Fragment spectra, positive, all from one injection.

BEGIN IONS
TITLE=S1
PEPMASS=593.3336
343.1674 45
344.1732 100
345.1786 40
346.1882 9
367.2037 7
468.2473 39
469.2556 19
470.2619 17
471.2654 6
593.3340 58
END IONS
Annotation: C33H45N4O6+; most likely C33H44N4O6 as [M+H]+. No structure assigned. Likely class: Tetrapyrroles and derivatives. Retention 4.1 min.
Chance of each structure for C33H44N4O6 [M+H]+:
CCC1=C(C)C(=O)NC1CC1=NC(=Cc2[nH]c(CC3NC(=O)C(CC)C3C)c(C)c2CCC(=O)O)C(CCC(=O)O)=C1C (in silico): 0.12
CCC=C(C)C(Cc1[nH]c(C=C2N=C(CC3NC(=O)C(C)=C3CC)C(C)=C2CCC(=O)O)c(CCC(=O)O)c1C)NC=O: 0.04
not listed: 0.84
Peak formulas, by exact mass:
468.2473: C26H34N3O5+
470.2619: C26H36N3O5+
593.3340: precursor

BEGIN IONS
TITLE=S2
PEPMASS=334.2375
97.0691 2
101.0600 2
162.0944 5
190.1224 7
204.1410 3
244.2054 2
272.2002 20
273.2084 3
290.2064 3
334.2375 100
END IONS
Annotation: Best ion formula, uncertain: C20H32NO3+. Retention 4.3 min.
Peak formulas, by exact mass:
101.0600: C5H9O2+
190.1224: C12H16NO+
204.1410: C13H18NO+
244.2054: C17H26N+ loss of C3H6O3
272.2002: C18H26NO+ loss of C2H6O2
334.2375: precursor

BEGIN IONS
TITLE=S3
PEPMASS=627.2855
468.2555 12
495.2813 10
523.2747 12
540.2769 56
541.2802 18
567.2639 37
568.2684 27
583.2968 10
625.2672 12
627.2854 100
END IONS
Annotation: Best ion formula, uncertain: C35H39N4O7+. This scan alone may not settle the call. Retention 7.8 min.
Chance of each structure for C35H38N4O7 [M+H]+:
CCC1c2cc3[nH]c4c(c3C)C(=O)C(O)(C(=O)OC)c4c3nc(cc4[nH]c(cc(n2)C1C)c(C(C)=O)c4C)C(C)C3CCC(=O)O: 0.25
not listed: 0.75
Peak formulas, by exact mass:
567.2639: C33H35N4O5+ loss of C2H4O2
583.2968: C34H39N4O5+ loss of CO2
627.2854: precursor

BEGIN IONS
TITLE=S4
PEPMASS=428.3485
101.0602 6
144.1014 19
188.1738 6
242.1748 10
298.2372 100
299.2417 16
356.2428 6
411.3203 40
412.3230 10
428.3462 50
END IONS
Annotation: Best ion formula, uncertain: C23H46N3O4+. Retention 4.3 min.
Chance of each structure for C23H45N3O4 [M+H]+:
CC(=O)NCCCCNCCCNC(=O)CCCCCCCCCCCCC(=O)O (in silico): 0.18
not listed: 0.82
Peak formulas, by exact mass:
101.0602: C5H9O2+
144.1014: C7H14NO2+
242.1748: C13H24NO3+
298.2372: C17H32NO3+
411.3203: C23H43N2O4+ loss of NH3
428.3462: precursor

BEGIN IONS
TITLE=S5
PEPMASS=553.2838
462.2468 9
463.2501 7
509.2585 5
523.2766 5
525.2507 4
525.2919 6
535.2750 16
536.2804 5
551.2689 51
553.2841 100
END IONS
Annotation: Best ion formula, uncertain: C30H42NaO8+. This scan alone may not settle the call. Retention 7.6 min.

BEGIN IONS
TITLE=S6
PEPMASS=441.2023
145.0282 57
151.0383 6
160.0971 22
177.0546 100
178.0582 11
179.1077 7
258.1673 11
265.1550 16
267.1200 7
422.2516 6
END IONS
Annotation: [M+H]+ of C24H28N2O6, probably Diferuloyl putrescine, COc1cc(C=CC(=O)NCCCCNC(=O)C=Cc2ccc(O)c(OC)c2)ccc1O. Retention 4.1 min.
Chance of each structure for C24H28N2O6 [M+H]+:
Diferuloyl putrescine, COc1cc(C=CC(=O)NCCCCNC(=O)C=Cc2ccc(O)c(OC)c2)ccc1O: 0.79
COc1cc(C=CC(=O)N(CCCCN)C(=O)C=Cc2ccc(O)c(OC)c2)ccc1O: 0.05
not listed: 0.16
Peak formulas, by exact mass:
145.0282: C9H5O2+
151.0383: C8H7O3+
160.0971: C7H14NO3+
177.0546: C10H9O3+ feruloyl acylium
179.1077: C11H15O2+
265.1550: C14H21N2O3+
267.1200: C21H15+

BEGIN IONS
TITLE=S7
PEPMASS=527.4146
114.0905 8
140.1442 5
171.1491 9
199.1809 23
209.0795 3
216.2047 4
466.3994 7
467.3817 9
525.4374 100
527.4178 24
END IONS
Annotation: Composition C28H55N4O5+; not identified further. This scan alone may not settle the call. Much of the strong signal is not assigned to this ion. Retention 4.4 min.

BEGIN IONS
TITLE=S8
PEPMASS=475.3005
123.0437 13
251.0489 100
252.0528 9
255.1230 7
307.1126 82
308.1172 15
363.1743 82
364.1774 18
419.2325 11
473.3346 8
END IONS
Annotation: C28H44O4P+; most likely C28H43O4P as [M+H]+. No structure assigned. Likely class: Organic phosphoric acids and derivatives. Retention 8.0 min.
Chance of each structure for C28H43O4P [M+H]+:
bis(2,4-ditert-butylphenyl) hydrogen phosphate, CC(C)(C)c1ccc(OP(=O)(O)Oc2ccc(C(C)(C)C)cc2C(C)(C)C)c(C(C)(C)C)c1: 0.30
bis(2,6-ditert-butylphenyl) hydrogen phosphate, CC(C)(C)c1cccc(C(C)(C)C)c1OP(=O)(O)Oc1c(C(C)(C)C)cccc1C(C)(C)C: 0.07
CC(C)(C)CC(C)(C)c1ccc(OP(=O)(O)Oc2ccc(C(C)(C)CC(C)(C)C)cc2)cc1: 0.04
bis(3,5-ditert-butylphenyl) hydrogen phosphate, CC(C)(C)c1cc(OP(=O)(O)Oc2cc(C(C)(C)C)cc(C(C)(C)C)c2)cc(C(C)(C)C)c1: 0.03
not listed: 0.56
Peak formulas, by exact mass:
307.1126: C16H20O4P+
363.1743: C20H28O4P+
419.2325: C24H36O4P+ loss of C4H8

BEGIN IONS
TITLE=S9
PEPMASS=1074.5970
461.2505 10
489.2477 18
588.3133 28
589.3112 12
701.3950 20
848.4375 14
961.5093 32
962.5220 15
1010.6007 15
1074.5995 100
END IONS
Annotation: C56H84N9O10S+; most likely C56H83N9O10S as [M+H]+. No structure assigned. Retention 5.9 min.
Chance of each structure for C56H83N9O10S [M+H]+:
CCC(C)C1N=C(O)C(CC(C)C)N=C(O)C(CC[S+](C)[O-])N=C(O)C(C(C)CC)N=C(O)C(C(C)C)N=C(O)C(Cc2ccccc2)N=C(O)C(Cc2ccccc2)N=C(O)C2CCCN2C(=O)C2CCCN2C1=O: 0.39
Cyclolinopeptide C, CCC(C)C1NC(=O)C(CC[S+](C)[O-])NC(=O)C(C(C)CC)NC(=O)C(C(C)C)NC(=O)C(Cc2ccccc2)NC(=O)C(Cc2ccccc2)NC(=O)C2CCCN2C(=O)C2CCCN2C(=O)C(C(C)CC)NC1=O: 0.06
not listed: 0.55

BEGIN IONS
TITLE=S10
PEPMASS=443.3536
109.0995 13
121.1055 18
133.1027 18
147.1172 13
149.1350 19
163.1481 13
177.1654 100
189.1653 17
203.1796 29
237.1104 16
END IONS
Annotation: C29H47O3+; most likely C29H46O3 as [M+H]+. No structure assigned. Likely class: Prenol lipids. Retention 7.3 min.
Peak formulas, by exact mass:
133.1027: C10H13+
147.1172: C11H15+
163.1481: C12H19+
177.1654: C13H21+
189.1653: C14H21+
203.1796: C15H23+

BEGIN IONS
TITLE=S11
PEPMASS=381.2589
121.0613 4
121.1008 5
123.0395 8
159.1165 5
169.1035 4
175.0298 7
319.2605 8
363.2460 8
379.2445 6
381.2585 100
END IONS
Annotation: Best ion formula, uncertain: C23H35F2O2+. This scan alone may not settle the call. Retention 5.0 min.

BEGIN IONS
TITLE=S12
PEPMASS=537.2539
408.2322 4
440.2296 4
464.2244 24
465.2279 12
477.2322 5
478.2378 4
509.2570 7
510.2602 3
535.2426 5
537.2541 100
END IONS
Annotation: C32H33N4O4+; most likely C32H32N4O4 as [M+H]+. No structure assigned. Retention 7.4 min.
Chance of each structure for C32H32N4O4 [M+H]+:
C=Cc1c(C)c2cc3nc(cc4[nH]c(cc5nc(cc1[nH]2)C(C)=C5CC)c(C)c4C(=O)O)C(CCC(=O)O)=C3C: 0.10
CCC1=C(C)C2=CC3=NC(=CC4=NC(=CC5=NC(=CC1=N2)C(C)=C5)C(C)=C4CCC(=O)O)C(CCC(=O)O)=C3C: 0.06
not listed: 0.84
Peak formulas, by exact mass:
464.2244: C31H30NO3+ loss of CH3N3O
477.2322: C30H29N4O2+ loss of C2H4O2
509.2570: C31H33N4O3+ loss of CO
537.2541: precursor

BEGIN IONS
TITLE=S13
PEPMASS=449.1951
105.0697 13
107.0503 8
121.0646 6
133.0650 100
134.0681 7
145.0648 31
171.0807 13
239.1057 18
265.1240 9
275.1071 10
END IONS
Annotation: C27H29O6+; most likely C27H28O6 as [M+H]+. No structure assigned. Retention 4.4 min.
Peak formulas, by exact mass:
105.0697: C8H9+
107.0503: C7H7O+
121.0646: C8H9O+
133.0650: C9H9O+
145.0648: C10H9O+
171.0807: C12H11O+
239.1057: C16H15O2+
265.1240: C18H17O2+
275.1071: C19H15O2+

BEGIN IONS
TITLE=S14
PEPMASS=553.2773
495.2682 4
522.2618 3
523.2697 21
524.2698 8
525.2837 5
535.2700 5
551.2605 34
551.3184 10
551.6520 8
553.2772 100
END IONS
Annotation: Best ion formula, uncertain: C30H42NaO8+. This scan alone may not settle the call. Retention 6.8 min.

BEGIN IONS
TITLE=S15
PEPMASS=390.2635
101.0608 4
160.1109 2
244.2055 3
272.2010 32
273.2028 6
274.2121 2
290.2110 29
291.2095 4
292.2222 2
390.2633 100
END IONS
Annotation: C23H36NO4+; most likely C23H35NO4 as [M+H]+. No structure assigned. Retention 4.5 min.
Peak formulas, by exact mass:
101.0608: C5H9O2+
160.1109: C11H14N+
244.2055: C17H26N+
272.2010: C18H26NO+
290.2110: C18H28NO2+
291.2095: C22H27+ loss of CH9NO4
390.2633: precursor

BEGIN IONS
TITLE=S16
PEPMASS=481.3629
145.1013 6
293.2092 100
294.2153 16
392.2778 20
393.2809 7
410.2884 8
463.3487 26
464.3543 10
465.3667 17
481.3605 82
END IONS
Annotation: Best ion formula, uncertain: C27H49N2O5+. Retention 4.7 min.
Peak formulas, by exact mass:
145.1013: C11H13+
392.2778: C23H38NO4+ loss of C4H11NO
410.2884: C23H40NO5+ loss of C4H9N
481.3605: precursor

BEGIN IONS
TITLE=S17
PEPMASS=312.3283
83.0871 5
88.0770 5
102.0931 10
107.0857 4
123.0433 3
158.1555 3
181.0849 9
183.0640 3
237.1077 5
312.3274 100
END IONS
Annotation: C20H42NO+; most likely C20H41NO as [M+H]+. No structure assigned. This scan alone may not settle the call. Retention 9.1 min.
Chance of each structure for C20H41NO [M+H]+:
Icosanamide, CCCCCCCCCCCCCCCCCCCC(N)=O: 0.25
not listed: 0.75
Peak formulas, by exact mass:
83.0871: C6H11+
88.0770: C4H10NO+
102.0931: C5H12NO+
107.0857: C8H11+
158.1555: C9H20NO+
312.3274: precursor

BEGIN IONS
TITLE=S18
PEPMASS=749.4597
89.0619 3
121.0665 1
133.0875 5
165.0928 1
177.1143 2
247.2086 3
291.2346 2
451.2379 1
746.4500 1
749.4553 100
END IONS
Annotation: Best ion formula, uncertain: C34H69O17+. This scan alone may not settle the call. Retention 6.8 min.
Chance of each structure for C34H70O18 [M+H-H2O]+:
HO-PEG17-OH, OCCOCCOCCOCCOCCOCCOCCOCCOCCOCCOCCOCCOCCOCCOCCOCCOCCO: 0.30
not listed: 0.70
Peak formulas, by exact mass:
89.0619: C4H9O2+
121.0665: C8H9O+
133.0875: C6H13O3+
165.0928: C10H13O2+
177.1143: C8H17O4+
247.2086: C17H27O+
291.2346: C19H31O2+
749.4553: precursor

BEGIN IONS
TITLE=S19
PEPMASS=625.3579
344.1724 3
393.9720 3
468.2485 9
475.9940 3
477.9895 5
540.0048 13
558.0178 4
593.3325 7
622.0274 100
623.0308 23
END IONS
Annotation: Composition C34H49N4O7+; not identified further. This scan alone may not settle the call. Much of the strong signal is not assigned to this ion. Retention 4.2 min.

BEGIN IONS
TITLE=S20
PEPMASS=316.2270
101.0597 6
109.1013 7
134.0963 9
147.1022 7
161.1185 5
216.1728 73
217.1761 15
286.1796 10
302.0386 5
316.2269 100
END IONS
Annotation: Composition C20H30NO2+; not identified further. Retention 4.1 min.

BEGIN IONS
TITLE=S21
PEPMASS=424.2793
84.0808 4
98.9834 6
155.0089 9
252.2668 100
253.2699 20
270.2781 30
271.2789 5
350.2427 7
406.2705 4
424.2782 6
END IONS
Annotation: A weak lead: LPE O-15:1, C20H42NO6P, [M+H]+. Retention 6.2 min.
Peak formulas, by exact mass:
84.0808: C5H10N+
98.9834: H4O4P+
252.2668: C17H34N+
270.2781: C17H36NO+
350.2427: C17H37NO4P+ loss of C3H6O2

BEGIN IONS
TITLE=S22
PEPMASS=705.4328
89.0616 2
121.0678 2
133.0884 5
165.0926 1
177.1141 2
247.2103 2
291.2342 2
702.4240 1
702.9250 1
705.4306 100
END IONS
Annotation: Best ion formula, uncertain: C32H65O16+. This scan alone may not settle the call. Retention 6.9 min.

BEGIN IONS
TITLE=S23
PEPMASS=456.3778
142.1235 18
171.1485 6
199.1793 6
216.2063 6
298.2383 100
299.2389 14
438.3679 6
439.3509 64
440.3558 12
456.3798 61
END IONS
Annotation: C25H50N3O4+; most likely C25H49N3O4 as [M+H]+. No structure assigned. Retention 4.6 min.
Peak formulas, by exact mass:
142.1235: C8H16NO+
171.1485: C9H19N2O+
199.1793: C11H23N2O+
216.2063: C11H26N3O+
298.2383: C17H32NO3+
438.3679: C25H48N3O3+ loss of H2O
439.3509: C25H47N2O4+ loss of NH3
456.3798: precursor

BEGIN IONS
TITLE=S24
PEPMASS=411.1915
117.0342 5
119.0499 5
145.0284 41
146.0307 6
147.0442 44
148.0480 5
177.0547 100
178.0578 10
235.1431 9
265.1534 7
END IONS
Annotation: [M+H]+ of C23H26N2O5, probably COc1cc(C=CC(=O)NCCCCNC(=O)C=Cc2ccc(O)cc2)ccc1O. Likely class: Cinnamic acids and derivatives. Retention 4.0 min.
Chance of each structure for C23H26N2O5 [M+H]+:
COc1cc(C=CC(=O)NCCCCNC(=O)C=Cc2ccc(O)cc2)ccc1O: 0.72
Coumaroyl feruloylputrescine, COc1cc(C=CC(=O)N(CCCCN)C(=O)C=Cc2ccc(O)cc2)ccc1O: 0.04
not listed: 0.24
Peak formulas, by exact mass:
117.0342: C8H5O+
119.0499: C8H7O+
145.0284: C9H5O2+
147.0442: C9H7O2+ coumaroyl acylium
177.0547: C10H9O3+ feruloyl acylium
235.1431: C13H19N2O2+
265.1534: C14H21N2O3+

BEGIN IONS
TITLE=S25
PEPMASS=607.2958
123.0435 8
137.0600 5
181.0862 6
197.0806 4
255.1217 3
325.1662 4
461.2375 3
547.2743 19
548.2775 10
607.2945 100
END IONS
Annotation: Best ion formula, uncertain: C36H39N4O5+. This scan alone may not settle the call. Retention 8.8 min.
Peak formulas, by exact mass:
325.1662: C18H21N4O2+
461.2375: C30H29N4O+
547.2743: C34H35N4O3+ loss of C2H4O2
607.2945: precursor

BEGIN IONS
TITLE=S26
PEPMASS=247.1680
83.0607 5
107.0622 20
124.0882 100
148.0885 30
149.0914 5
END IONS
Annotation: Best ion formula, uncertain: C12H19N6+. This scan alone may not settle the call. Retention 9.1 min.
Peak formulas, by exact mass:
83.0607: C4H7N2+
107.0622: C6H7N2+
124.0882: C6H10N3+
148.0885: C8H10N3+ loss of C4H9N3

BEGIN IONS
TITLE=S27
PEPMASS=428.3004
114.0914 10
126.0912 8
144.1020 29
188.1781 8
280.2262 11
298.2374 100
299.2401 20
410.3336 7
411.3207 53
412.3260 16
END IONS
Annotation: Best ion formula, uncertain: C23H42NO6+. Retention 4.3 min.
Peak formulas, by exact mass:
114.0914: C6H12NO+
126.0912: C7H12NO+
144.1020: C7H14NO2+
280.2262: C17H30NO2+
298.2374: C17H32NO3+

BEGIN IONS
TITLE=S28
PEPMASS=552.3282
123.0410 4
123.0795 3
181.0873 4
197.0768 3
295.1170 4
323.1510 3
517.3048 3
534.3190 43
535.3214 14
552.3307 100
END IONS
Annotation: Best ion formula, uncertain: C33H46NO6+. This scan alone may not settle the call. Retention 5.1 min.
Peak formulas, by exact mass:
123.0795: C8H11O+
295.1170: C15H19O6+
323.1510: C17H23O6+
534.3190: C33H44NO5+ loss of H2O
552.3307: precursor

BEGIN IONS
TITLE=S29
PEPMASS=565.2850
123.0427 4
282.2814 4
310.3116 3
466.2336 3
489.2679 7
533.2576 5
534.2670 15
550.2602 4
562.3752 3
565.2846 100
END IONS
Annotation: Best ion formula, uncertain: C34H37N4O4+. This scan alone may not settle the call. Retention 8.3 min.
Chance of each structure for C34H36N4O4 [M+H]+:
CCCCc1nc(C)n(-c2ccc3c(c2)C(O)CC3)c(=O)c1Cc1ccc(-c2ccccc2C(=NOC)NC=O)cc1: 0.22
C=Cc1c2[nH]c(c1C)C=C1NC(=C3c4[nH]c(c(C)c4C(=O)C3C(=O)OC)C=c3[nH]c(c(C=O)c3CC)=C2)C(CC)C1C: 0.06
not listed: 0.72
Peak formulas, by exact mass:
466.2336: C33H28N3+ loss of CH9NO4
489.2679: C32H33N4O+ loss of C2H4O3
533.2576: C33H33N4O3+ loss of CH4O
565.2846: precursor

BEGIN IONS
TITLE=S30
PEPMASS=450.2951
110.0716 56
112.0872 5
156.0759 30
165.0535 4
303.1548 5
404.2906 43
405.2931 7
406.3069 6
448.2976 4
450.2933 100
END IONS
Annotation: Best ion formula, uncertain: C24H40N3O5+. This scan alone may not settle the call. Retention 4.2 min.
Peak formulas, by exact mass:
110.0716: C5H8N3+
112.0872: C5H10N3+
156.0759: C6H10N3O2+
404.2906: C23H38N3O3+ loss of CH2O2
406.3069: C23H40N3O3+ loss of CO2
450.2933: precursor

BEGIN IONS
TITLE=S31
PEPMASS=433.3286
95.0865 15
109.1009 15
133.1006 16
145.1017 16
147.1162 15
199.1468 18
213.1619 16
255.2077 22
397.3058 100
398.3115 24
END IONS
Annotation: Composition C27H45O4+; not identified further. Retention 6.5 min.

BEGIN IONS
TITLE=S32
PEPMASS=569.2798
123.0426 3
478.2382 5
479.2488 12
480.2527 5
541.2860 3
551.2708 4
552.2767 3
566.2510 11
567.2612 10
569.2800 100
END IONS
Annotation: Best ion formula, uncertain: C33H37N4O5+. This scan alone may not settle the call. Retention 7.1 min.
Peak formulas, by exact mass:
479.2488: C30H31N4O2+ loss of C3H6O3
541.2860: C32H37N4O4+ loss of CO
551.2708: C33H35N4O4+ loss of H2O
569.2800: precursor

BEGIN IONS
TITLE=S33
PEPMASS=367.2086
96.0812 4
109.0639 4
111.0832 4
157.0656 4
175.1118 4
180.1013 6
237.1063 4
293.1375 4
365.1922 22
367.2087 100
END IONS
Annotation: Best ion formula, uncertain: C18H32NaO6+. This scan alone may not settle the call. Retention 4.3 min.

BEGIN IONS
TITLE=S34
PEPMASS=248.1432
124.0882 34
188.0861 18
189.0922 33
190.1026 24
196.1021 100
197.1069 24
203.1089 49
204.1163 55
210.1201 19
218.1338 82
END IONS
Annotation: Reads as calcium adduct ion (CaC9H24N2O3+). Retention 7.9 min.

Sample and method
Organism: Ceratotherium simum simum
Acquired on: maXis
Preparation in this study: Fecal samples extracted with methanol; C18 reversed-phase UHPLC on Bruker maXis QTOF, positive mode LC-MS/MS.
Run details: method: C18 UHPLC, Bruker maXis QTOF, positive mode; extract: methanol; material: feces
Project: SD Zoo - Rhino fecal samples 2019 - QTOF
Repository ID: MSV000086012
